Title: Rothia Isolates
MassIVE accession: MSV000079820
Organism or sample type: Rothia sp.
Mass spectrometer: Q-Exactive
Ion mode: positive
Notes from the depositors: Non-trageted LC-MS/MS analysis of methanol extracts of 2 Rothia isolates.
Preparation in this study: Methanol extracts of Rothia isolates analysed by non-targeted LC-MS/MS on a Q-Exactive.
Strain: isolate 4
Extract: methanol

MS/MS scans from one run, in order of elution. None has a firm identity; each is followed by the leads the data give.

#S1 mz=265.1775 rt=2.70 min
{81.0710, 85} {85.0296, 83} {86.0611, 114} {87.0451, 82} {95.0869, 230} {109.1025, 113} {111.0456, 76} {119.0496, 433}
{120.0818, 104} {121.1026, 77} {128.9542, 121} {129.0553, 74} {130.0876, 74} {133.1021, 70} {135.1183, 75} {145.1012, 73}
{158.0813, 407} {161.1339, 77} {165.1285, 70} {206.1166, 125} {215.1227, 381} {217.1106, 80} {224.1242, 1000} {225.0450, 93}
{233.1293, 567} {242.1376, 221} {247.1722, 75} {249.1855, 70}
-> No confident match or formula.

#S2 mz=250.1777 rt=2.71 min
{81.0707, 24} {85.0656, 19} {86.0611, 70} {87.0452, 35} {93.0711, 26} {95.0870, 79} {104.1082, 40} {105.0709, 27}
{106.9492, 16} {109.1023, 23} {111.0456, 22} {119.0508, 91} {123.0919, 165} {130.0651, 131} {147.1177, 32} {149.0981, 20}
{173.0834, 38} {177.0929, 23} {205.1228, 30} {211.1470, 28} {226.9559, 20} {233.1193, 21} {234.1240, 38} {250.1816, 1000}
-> Unknown.

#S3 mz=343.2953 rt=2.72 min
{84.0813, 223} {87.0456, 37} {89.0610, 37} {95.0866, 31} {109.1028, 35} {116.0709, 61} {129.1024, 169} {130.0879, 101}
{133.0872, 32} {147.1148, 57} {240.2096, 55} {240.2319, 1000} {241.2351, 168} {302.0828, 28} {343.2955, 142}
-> The ion is C19H39N2O3+. A better scan would help confirm this. Estimated probability 0.98.

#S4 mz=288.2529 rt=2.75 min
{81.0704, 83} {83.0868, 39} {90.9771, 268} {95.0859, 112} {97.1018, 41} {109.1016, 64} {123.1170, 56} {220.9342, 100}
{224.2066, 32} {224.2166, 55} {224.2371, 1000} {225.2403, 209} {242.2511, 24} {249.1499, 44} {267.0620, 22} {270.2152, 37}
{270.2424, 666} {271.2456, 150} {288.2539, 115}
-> Neutral losses: H2O to 270.2424, CH2O2 + H2O to 224.2371. Ranked ion formulas (unconfirmed): C16H34NO3+, score 0.96. If right, neutral C16H33NO3, [M+H]+. Under C16H34NO3+: fragments: 270.2424 C16H32NO2+, 224.2371 C15H30N+, 123.1170 C9H15+, 109.1016 C8H13+, 95.0859 C7H11+, 81.0704 C6H9+.

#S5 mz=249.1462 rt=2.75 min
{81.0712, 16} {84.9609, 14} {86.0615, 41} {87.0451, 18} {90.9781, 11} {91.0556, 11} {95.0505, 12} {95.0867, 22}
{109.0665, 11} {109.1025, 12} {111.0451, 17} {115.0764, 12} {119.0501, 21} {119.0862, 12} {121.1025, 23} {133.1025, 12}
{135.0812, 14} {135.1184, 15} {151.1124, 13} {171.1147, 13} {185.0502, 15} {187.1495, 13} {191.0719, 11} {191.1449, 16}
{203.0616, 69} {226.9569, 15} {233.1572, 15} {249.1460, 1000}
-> Low-mass fragments fit 151.1124 C10H15O+.

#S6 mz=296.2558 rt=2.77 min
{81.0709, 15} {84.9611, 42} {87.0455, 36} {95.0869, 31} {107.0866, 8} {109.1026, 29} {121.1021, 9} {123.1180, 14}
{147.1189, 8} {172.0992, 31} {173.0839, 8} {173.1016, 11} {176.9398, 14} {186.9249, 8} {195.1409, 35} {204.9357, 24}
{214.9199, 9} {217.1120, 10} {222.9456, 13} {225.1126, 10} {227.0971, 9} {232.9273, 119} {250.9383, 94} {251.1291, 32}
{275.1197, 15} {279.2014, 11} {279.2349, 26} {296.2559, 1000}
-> The ion is C16H35NNaO2+. This ion alone may not settle the call.

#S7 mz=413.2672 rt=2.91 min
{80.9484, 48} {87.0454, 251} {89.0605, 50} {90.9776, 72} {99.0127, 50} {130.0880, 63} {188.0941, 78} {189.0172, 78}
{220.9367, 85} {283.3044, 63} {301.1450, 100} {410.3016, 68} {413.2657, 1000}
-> Tentative composition C24H38NaO4+. This ion alone may not settle the call.

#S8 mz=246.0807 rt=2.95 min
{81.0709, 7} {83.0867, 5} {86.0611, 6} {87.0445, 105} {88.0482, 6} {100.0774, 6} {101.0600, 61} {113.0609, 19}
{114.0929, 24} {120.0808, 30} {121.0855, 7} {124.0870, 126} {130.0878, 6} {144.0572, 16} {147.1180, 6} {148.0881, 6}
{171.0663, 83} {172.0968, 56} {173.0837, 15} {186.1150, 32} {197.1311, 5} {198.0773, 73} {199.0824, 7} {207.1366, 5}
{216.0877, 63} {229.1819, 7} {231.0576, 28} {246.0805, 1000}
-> Neutral losses: CH4S to 198.0773. Main product ions: 198.0773 C10H8N5+, 171.0663 C9H7N4+, 120.0808 C8H10N+. Tentative composition C11H12N5S+.

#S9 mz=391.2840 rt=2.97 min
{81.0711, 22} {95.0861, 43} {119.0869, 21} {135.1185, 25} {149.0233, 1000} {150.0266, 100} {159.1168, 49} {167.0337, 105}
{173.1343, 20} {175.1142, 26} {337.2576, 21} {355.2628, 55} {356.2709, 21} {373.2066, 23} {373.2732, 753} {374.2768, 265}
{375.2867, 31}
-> Neutral losses: H2O to 373.2732. Ion C24H39O4+, likely [M+H]+ of C24H38O4; structure open. Likely class: Benzene and substituted derivatives. Estimated probability 0.90.

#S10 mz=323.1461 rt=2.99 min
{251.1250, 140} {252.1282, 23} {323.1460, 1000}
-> Tentative composition C15H24NaO6+. Estimated probability 0.75.

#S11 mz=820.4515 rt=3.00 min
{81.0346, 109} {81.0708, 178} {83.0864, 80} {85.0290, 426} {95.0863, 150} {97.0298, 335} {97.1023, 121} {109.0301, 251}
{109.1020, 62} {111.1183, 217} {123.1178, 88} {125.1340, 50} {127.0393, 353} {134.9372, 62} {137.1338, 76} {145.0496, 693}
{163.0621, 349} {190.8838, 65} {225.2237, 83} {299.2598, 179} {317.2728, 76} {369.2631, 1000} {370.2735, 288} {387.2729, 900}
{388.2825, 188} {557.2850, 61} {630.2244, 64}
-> Low-mass fragments fit 145.0496 C6H9O4+, 127.0393 C6H7O3+, 85.0290 C4H5O2+.

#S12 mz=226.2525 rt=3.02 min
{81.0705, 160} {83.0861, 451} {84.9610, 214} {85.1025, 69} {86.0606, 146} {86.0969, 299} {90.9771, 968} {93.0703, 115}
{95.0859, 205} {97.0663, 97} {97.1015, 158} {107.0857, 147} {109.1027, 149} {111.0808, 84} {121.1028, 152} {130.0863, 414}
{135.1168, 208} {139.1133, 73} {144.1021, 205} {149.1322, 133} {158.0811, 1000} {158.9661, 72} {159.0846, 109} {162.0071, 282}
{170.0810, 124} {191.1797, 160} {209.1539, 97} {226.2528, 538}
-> Low-mass fragments fit 97.1015 C7H13+, 86.0969 C5H12N+, 83.0861 C6H11+. Possible markers: 86.0969 (leucine or isoleucine immonium).

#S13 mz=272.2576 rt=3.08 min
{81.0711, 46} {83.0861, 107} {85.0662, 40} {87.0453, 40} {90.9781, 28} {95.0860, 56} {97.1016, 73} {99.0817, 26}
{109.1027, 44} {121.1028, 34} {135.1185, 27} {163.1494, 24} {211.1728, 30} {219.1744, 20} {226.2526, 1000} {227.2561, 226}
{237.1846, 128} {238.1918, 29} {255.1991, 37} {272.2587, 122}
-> Neutral losses: CH2O2 to 226.2526. Tentative composition C16H34NO2+. This spectrum alone may not be enough to confirm it. Estimated probability 0.57.

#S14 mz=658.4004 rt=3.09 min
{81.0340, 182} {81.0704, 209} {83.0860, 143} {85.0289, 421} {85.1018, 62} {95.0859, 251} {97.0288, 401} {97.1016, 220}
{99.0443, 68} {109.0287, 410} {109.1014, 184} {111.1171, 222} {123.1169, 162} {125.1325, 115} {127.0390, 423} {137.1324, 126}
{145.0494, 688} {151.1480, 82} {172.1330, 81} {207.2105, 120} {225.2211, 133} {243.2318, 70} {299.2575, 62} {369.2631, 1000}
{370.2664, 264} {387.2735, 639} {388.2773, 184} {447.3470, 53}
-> Ion C30H60NO14+, likely [M+NH4]+ of C30H56O14; structure open. Estimated probability 0.95.

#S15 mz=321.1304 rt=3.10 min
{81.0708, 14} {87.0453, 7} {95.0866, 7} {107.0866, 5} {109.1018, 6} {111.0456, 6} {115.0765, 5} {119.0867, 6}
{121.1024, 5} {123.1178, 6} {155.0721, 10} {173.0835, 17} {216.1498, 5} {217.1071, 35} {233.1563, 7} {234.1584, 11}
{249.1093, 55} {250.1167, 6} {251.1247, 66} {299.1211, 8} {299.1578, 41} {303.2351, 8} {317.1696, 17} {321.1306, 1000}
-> Fragments: 251.1247 C12H20NaO4+, 249.1093 C12H18NaO4+, 217.1071 C10H17O5+, 81.0708 C6H9+. Tentative composition C15H22NaO6+. Estimated probability 0.51.
